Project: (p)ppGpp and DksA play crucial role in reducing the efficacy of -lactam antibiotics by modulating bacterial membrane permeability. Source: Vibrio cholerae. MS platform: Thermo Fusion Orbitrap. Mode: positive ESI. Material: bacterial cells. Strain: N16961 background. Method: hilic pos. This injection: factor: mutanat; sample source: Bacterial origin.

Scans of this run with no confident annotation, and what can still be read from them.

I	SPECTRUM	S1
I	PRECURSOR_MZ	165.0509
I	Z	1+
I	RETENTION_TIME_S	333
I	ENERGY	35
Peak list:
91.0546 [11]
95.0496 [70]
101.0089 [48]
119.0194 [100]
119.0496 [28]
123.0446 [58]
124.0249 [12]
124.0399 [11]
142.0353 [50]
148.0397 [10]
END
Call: Reads as magnesium adduct ion (MgC6H9N2O2+). (p = 0.59)

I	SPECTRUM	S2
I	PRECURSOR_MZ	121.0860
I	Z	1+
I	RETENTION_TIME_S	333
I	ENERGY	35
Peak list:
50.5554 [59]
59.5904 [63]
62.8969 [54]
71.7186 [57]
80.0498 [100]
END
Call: Ion formula probably C5H13O3+. A better scan would help confirm this. Much of the strong signal is not assigned to this ion.

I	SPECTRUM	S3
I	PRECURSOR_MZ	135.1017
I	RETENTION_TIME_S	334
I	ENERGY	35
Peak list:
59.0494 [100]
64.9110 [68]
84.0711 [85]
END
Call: C6H15O3+; most likely C6H14O3 as [M+H]+. No structure assigned.

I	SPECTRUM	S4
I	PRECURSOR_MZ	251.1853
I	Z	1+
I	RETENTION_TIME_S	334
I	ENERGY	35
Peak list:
57.0338 [19] C3H5O+
59.0495 [100] C3H7O+
102.0228 [5]
117.0912 [7] C6H13O2+
166.8099 [5]
225.8182 [5]
END
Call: [M+H]+ of C12H26O5; a weak lead is Tetrapropylene glycol, CC(O)COC(C)COC(C)COC(C)CO or something close to it. (p = 0.51).
Chance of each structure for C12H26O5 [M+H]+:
  Tetrapropylene glycol, CC(O)COC(C)COC(C)COC(C)CO 0.38
  CC(O)COCC(C)OC(C)COCC(C)O 0.07
  1-[2-[2-(2-hydroxypropoxy)propoxy]propoxy]propan-2-ol, CC(O)COCC(C)OCC(C)OCC(C)O 0.06
  3-[3-[3-(3-hydroxypropoxy)propoxy]propoxy]propan-1-ol, OCCCOCCCOCCCOCCCO 0.04
  something else 0.45

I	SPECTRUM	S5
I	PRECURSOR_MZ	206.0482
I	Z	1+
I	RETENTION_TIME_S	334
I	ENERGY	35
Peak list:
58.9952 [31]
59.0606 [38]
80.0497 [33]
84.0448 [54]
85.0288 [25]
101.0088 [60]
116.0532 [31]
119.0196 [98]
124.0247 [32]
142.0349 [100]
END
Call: Ion formula probably C7H12NO4S+. This spectrum alone may not be enough to confirm it. Much of the strong signal is not assigned to this ion.

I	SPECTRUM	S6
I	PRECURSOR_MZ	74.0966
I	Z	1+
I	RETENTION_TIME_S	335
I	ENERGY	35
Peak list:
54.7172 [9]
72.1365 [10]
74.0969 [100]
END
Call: The ion is C4H12N+. A better scan would help confirm this.

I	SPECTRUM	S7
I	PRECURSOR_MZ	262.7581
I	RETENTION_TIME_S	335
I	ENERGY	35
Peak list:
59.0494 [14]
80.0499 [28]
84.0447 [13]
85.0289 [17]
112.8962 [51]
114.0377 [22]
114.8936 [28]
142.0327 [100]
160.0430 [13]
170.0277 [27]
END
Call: Formula: undetermined. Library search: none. The spectrum may be mixed.

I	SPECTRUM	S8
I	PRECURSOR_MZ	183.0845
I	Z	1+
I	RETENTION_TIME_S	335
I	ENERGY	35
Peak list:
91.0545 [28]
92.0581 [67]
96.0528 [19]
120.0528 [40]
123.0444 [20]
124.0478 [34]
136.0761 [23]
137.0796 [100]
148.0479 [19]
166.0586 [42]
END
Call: The ion is C9H12NO3+. The selected precursor is its M+1 isotope peak.

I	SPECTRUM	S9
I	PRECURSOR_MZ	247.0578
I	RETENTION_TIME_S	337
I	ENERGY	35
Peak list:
57.0337 [2]
75.0443 [2]
98.9847 [100] H4O4P+
112.8962 [4]
173.0216 [20] C3H10O6P+
END
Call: Likely glycero-3-phospho-(1'-glycerol), O=P(O)(OCC(O)CO)OCC(O)CO (C6H15O8P, [M+H]+). (p = 0.72).
Chance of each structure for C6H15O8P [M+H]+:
  glycero-3-phospho-(1'-glycerol), O=P(O)(OCC(O)CO)OCC(O)CO 0.72
  O=P(O)(OCC(O)CO)OC(CO)CO 0.04
  something else 0.24

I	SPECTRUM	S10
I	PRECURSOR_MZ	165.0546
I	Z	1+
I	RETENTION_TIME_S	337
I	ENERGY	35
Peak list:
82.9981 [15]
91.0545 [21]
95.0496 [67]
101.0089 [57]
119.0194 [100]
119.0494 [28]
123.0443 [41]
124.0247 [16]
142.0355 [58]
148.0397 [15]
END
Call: The ion is C9H9O3+. A better scan would help confirm this. Much of the strong signal is not assigned to this ion.

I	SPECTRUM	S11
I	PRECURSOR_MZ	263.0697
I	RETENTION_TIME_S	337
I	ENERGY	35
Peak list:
80.0499 [26] C5H6N+
85.0288 [20] C4H5O2+
97.0110 [12] C5H5S+
112.8962 [32]
114.0378 [21] C5H8NS+
114.8934 [22]
116.0168 [12] C4H6NOS+
142.0327 [100] C6H8NOS+
160.0431 [12] C6H10NO2S+
170.0276 [20] C7H8NO2S+
END
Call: Ion formula probably C9H15N2O5S+. (p = 0.61).
Chance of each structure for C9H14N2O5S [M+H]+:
  O=CCCC(=O)NC(CS)C(=O)NCC(=O)O (in silico) 0.13
  something else 0.87

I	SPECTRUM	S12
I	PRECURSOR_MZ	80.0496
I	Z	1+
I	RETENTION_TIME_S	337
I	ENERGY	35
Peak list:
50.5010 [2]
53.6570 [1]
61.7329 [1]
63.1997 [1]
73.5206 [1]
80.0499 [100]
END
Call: The ion is C5H6N+. A better scan would help confirm this.

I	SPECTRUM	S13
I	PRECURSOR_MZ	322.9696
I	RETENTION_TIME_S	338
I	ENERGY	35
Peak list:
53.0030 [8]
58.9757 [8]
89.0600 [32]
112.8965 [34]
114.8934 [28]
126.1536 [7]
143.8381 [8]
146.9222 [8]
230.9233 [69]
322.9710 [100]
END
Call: Reads as inorganic or metal-containing ion. (p = 0.80)

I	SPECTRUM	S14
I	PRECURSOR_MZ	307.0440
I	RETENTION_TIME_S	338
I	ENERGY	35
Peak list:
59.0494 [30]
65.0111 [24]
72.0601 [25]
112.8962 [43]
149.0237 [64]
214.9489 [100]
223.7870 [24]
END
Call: Reads as inorganic or metal-containing ion. (p = 0.80) The spectrum may be mixed.

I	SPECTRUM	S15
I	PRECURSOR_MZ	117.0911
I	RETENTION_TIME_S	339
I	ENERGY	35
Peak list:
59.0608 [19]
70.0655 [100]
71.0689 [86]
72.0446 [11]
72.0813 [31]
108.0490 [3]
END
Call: Formula: undetermined. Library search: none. The spectrum may be mixed.

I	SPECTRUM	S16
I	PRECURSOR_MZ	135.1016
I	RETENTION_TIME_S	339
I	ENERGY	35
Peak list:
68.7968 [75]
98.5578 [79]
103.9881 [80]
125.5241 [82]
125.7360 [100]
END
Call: The ion is C6H15O3+. A better scan would help confirm this. Much of the strong signal is not assigned to this ion.

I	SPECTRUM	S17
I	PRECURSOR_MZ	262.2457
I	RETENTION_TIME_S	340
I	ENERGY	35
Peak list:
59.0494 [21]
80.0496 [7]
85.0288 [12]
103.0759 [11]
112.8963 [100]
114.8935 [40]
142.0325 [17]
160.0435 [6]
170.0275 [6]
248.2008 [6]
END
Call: The ion is C15H33O3+. The selected precursor is its M+1 isotope peak.

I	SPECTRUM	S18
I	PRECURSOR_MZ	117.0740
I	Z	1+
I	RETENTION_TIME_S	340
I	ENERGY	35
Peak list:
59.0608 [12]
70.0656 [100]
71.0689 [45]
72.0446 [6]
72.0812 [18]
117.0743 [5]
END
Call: C5H10NO2+; most likely C5H9NO2 as [M+H]+. No structure assigned. Likely class: Carboxylic acids and derivatives. The selected precursor is its M+1 isotope peak. (p = 0.73) The spectrum may be mixed.

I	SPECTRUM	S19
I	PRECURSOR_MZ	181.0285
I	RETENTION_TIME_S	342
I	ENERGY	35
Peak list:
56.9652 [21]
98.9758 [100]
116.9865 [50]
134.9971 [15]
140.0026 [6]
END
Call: Reads as inorganic or metal-containing ion. (p = 0.80)

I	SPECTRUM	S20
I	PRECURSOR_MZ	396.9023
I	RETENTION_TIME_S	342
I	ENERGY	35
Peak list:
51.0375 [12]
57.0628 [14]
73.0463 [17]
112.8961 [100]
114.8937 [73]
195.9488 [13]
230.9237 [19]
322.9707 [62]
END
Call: Reads as inorganic or metal-containing ion. (p = 0.80)

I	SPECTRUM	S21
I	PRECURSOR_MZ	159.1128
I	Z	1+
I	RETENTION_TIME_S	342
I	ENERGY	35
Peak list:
55.0545 [20] C4H7+
72.0812 [100] C4H10N+
73.0651 [18] C4H9O+
102.1179 [15]
142.0866 [65] C7H12NO2+
149.9759 [15]
149.9933 [18]
150.0019 [16]
150.0099 [19]
159.1129 [21] C7H15N2O2+ (precursor)
END
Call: The ion is C7H15N2O2+. A better scan would help confirm this. (p = 0.92)

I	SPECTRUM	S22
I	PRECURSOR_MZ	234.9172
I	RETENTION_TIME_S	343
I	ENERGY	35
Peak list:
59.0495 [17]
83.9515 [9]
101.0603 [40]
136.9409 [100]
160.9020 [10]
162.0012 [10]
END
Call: Neutral losses: H3PO4 to 136.9409. Formula: undetermined. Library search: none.

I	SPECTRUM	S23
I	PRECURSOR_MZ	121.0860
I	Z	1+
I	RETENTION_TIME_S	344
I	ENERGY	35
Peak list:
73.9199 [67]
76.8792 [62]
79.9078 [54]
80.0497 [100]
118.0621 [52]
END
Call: Ion formula probably C5H13O3+. Much of the strong signal is not assigned to this ion.

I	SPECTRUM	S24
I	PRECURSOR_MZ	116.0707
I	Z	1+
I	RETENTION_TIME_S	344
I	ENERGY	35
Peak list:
70.0656 [100] C4H8N+
116.0712 [10] C5H10NO2+ (precursor)
END
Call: C5H10NO2+; most likely C5H9NO2 as [M+H]+. No structure assigned. Likely class: Carboxylic acids and derivatives. (p = 0.78).
Chance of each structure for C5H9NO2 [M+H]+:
  Proline, O=C(O)C1CCCN1 0.36
  Allylglycine, C=CCC(N)C(=O)O 0.04
  something else 0.60

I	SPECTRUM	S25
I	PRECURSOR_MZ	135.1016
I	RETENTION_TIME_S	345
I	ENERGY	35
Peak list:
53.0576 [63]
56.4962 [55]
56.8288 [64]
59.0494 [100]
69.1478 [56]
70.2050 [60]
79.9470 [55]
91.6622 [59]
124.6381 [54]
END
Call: C6H15O3+; most likely C6H14O3 as [M+H]+. No structure assigned. Much of the strong signal is not assigned to this ion.

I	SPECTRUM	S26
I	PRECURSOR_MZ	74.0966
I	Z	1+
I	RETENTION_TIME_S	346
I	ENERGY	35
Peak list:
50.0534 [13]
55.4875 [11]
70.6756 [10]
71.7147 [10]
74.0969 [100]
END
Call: Ion formula probably C4H12N+. A better scan would help confirm this.

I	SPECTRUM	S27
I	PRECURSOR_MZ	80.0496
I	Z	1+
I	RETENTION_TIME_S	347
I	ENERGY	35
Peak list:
50.9208 [2]
52.4167 [1]
53.0390 [9] C4H5+
53.8148 [1]
54.4322 [1]
58.4318 [1]
65.8510 [1]
80.0499 [100] C5H6N+ (precursor)
END
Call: The ion is C5H6N+. A better scan would help confirm this. (p = 0.96)

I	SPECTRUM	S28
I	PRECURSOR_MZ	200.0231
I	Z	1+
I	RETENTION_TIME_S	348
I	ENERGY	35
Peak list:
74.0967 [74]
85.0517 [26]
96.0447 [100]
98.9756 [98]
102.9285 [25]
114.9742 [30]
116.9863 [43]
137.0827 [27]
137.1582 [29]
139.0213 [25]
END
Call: Reads as inorganic or metal-containing ion. A better scan would help confirm this. (p = 0.78)

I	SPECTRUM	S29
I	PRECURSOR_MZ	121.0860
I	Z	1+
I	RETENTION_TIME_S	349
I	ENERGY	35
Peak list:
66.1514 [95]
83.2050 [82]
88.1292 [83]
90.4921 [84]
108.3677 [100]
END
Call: Ion formula probably C5H13O3+. A better scan would help confirm this. Much of the strong signal is not assigned to this ion.

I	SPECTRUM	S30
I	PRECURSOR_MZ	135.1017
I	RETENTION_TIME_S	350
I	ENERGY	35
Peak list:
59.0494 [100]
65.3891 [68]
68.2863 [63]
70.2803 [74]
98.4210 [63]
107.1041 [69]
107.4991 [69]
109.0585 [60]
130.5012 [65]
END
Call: C6H15O3+; most likely C6H14O3 as [M+H]+. No structure assigned. Much of the strong signal is not assigned to this ion.
